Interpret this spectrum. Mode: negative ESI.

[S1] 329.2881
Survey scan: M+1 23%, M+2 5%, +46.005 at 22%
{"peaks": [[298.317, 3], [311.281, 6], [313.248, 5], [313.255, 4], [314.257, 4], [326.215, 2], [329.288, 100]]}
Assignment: Ion formula probably C20H41OS-. This scan alone may not settle the call. Retention time: 8.9 min.

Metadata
Organism or sample type: Asparagopsis taxiformis
Mass spectrometer: Bruker timsTOF
Sampling year: 2021
Material: gametophyte thalli
Time: Fall
This injection: fractiontype: D'; month: 10
Dataset: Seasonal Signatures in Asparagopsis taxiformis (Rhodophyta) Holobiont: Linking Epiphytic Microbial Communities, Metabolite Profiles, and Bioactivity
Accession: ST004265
